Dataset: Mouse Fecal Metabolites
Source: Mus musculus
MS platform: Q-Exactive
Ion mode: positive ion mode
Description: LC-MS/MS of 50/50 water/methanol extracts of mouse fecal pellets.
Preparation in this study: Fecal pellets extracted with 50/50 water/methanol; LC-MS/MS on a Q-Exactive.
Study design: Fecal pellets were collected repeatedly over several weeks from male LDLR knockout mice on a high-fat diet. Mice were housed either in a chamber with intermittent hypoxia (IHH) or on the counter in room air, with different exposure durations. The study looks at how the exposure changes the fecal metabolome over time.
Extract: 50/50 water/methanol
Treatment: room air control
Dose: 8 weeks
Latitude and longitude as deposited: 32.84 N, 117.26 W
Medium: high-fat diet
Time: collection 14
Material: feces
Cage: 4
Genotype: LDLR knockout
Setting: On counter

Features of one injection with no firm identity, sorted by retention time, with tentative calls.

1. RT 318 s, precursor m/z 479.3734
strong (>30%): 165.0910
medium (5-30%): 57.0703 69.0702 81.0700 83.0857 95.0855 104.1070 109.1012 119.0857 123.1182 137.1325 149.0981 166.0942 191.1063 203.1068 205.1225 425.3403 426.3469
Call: Tentatively Cc1c(C)c2c(c(C)c1O)CCC(C)(CCCC(C)CCCC(C)(O)CCC(O)C(C)(C)O)O2 or a related isomer (C29H50O5, [M+H]+).
Chance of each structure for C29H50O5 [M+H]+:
Cc1c(C)c2c(c(C)c1O)CCC(C)(CCCC(C)CCCC(C)(O)CCC(O)C(C)(C)O)O2 11%
CCC(O)C(O)CCC(C)(O)CCCC(C)CCCC1(C)CCc2c(C)c(O)c(C)c(C)c2O1 6%
Cc1c(C)c2c(c(C)c1O)CCC(C)(CCCC(CO)CCCC(CO)CCCC(C)CO)O2 4%
something else 79%
Fragment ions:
m/z 57.0703 C4H9+
m/z 69.0702 C5H9+
m/z 81.0700 C6H9+
m/z 83.0857 C6H11+
m/z 95.0855 C7H11+
m/z 109.1012 C8H13+
m/z 119.0857 C9H11+
m/z 137.1325 C10H17+
m/z 165.0910 C10H13O2+
m/z 191.1063 C12H15O2+
m/z 203.1068 C13H15O2+
m/z 205.1225 C13H17O2+
m/z 425.3403 C29H45O2+ (3 H2O lost)

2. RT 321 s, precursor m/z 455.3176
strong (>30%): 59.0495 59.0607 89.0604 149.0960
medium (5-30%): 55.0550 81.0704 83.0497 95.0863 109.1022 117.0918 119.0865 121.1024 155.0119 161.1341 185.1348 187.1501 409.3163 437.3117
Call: C29H43O4+; most likely C29H42O4 as [M+H]+. No structure assigned. A better scan would help confirm this.
Fragment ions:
m/z 55.0550 C4H7+
m/z 59.0495 C3H7O+
m/z 81.0704 C6H9+
m/z 83.0497 C5H7O+
m/z 95.0863 C7H11+
m/z 117.0918 C6H13O2+
m/z 119.0865 C9H11+
m/z 149.0960 C10H13O+

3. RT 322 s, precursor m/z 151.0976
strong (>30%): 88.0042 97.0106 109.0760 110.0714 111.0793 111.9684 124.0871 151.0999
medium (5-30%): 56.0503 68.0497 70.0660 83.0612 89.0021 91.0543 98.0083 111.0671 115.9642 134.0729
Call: Mass differences fit HCN to 124.0871. Fragments with one fitting formula: 109.0760 C6H9N2+, 91.0543 C7H7+, 83.0612 C4H7N2+, 70.0660 C4H8N+, 68.0497 C4H6N+, 56.0503 C3H6N+.

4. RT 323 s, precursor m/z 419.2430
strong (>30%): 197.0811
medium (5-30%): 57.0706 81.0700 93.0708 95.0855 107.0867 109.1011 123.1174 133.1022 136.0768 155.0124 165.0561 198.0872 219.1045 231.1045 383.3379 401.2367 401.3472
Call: C24H35O6+; most likely C24H34O6 as [M+H]+. No structure assigned.
Fragment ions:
m/z 57.0706 C4H9+
m/z 81.0700 C6H9+
m/z 93.0708 C7H9+
m/z 95.0855 C7H11+
m/z 109.1011 C8H13+
m/z 123.1174 C9H15+
m/z 197.0811 C10H13O4+

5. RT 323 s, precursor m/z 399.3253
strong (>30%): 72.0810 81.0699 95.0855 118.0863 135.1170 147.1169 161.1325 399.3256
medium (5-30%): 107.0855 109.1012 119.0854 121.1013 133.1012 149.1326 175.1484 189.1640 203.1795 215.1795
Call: Composition C27H43O2+; not identified further.
Chance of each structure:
3-hydroxy-5-cholestenoic acid, CC(CCCC(C)C1CCC2C3CC=C4CC(O)CCC4(C)C3CCC12C)C(=O)O as [M+H-H2O]+ 11%
3beta,7beta-Dihydroxy-5beta-cholestan-26-oic acid, CC(CCCC(C)C1CCC2C3C(O)CC4CC(O)CCC4(C)C3CCC12C)C(=O)O as [M+H-2H2O]+ 8%
CC(CCC(O)C(C)C(=O)O)C1CCC2C3CCC4CC(O)CCC4(C)C3CCC12C as [M+H-2H2O]+ 3%
something else 78%
Fragment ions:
m/z 81.0699 C6H9+
m/z 95.0855 C7H11+
m/z 107.0855 C8H11+
m/z 109.1012 C8H13+
m/z 119.0854 C9H11+
m/z 121.1013 C9H13+
m/z 133.1012 C10H13+
m/z 135.1170 C10H15+
m/z 147.1169 C11H15+
m/z 149.1326 C11H17+
m/z 161.1325 C12H17+
m/z 175.1484 C13H19+
m/z 189.1640 C14H21+
m/z 203.1795 C15H23+
m/z 215.1795 C16H23+
m/z 399.3256 C27H43O2+ (precursor)

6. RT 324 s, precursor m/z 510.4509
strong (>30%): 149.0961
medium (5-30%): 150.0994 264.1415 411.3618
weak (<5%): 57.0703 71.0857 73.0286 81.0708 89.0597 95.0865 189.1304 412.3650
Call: Ranked ion formulas (unconfirmed): C31H60NO4+, score 0.74. If C31H60NO4+: peaks explained: 411.3618 C29H47O+, 149.0961 C10H13O+, 73.0286 C3H5O2+, 71.0857 C5H11+.

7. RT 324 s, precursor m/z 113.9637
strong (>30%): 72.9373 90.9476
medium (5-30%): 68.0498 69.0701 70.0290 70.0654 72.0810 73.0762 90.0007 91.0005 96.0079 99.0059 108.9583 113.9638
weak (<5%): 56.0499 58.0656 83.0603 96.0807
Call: Probably not a sample metabolite as such: iron adduct ion, FeC2H4NO+.

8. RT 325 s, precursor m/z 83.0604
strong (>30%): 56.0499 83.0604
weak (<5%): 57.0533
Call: C4H7N2+; most likely C4H6N2 as [M+H]+. No structure assigned.
Chance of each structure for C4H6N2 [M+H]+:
Fomepizole, Cc1cn[nH]c1 15%
4-methylimidazole, Cc1cnc[nH]1 8%
1-Methylimidazole, Cn1ccnc1 8%
2-Methylimidazole, Cc1ncc[nH]1 4%
something else 65%
Fragment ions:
m/z 56.0499 C3H6N+ (HCN lost)
m/z 83.0604 C4H7N2+ (precursor)

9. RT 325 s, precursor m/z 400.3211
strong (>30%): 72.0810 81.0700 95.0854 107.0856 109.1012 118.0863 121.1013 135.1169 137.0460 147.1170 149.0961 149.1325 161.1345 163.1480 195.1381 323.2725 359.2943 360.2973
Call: Ion formula probably C26H42NO2+.
Fragment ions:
m/z 72.0810 C4H10N+
m/z 81.0700 C6H9+
m/z 95.0854 C7H11+
m/z 107.0856 C8H11+
m/z 109.1012 C8H13+
m/z 118.0863 C5H12NO2+
m/z 121.1013 C9H13+
m/z 135.1169 C10H15+
m/z 147.1170 C11H15+
m/z 149.0961 C10H13O+
m/z 149.1325 C11H17+
m/z 163.1480 C12H19+
m/z 195.1381 C12H19O2+
m/z 323.2725 C24H35+ (C2H7NO2 lost)
m/z 359.2943 C24H39O2+ (C2H3N lost)

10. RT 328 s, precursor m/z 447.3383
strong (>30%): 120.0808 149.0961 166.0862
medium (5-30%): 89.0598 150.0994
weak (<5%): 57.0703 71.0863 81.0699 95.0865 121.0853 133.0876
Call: Fragments with one fitting formula: 120.0808 C8H10N+, 89.0598 C4H9O2+.

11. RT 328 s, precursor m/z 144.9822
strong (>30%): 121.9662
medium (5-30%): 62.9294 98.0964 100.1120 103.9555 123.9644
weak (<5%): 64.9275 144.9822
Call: Likely inorganic or metal-containing ion.

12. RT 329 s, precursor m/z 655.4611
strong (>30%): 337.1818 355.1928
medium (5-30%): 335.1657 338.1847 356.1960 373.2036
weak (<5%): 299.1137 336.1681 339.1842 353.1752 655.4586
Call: Ion formula probably C33H67O12+. This ion alone may not settle the call.

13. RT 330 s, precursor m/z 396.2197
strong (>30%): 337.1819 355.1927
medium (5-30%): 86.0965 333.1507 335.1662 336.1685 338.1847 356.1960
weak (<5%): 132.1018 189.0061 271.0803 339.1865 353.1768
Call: Ranked ion formulas (unconfirmed): C21H34NO4S+, score 0.78. If right, neutral C21H33NO4S, [M+H]+. If C21H34NO4S+: fragment formulas: 355.1927 C19H31O4S+, 353.1768 C19H29O4S+, 337.1819 C19H29O3S+, 335.1662 C19H27O3S+, 333.1507 C19H25O3S+, 132.1018 C6H14NO2+, 86.0965 C5H12N+.

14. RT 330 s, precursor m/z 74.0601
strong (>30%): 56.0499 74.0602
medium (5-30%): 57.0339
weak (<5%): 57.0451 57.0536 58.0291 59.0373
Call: C3H8NO+; most likely C3H7NO as [M+H]+. No structure assigned.
Chance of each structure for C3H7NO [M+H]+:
Aminoacetone, CC(=O)CN 42%
Acetone oxime, CC(C)=NO 6%
N-Methylacetamide, CNC(C)=O 3%
3-Aminopropanal, NCCC=O 3%
something else 46%
Fragment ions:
m/z 56.0499 C3H6N+ (H2O lost)
m/z 57.0339 C3H5O+ (NH3 lost)
m/z 58.0291 C2H4NO+ (CH4 lost)
m/z 74.0602 C3H8NO+ (precursor)

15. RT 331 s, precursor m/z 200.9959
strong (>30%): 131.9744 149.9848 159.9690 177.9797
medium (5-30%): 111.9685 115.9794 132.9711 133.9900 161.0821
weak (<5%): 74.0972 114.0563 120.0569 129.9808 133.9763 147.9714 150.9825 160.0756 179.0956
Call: Likely inorganic or metal-containing ion.
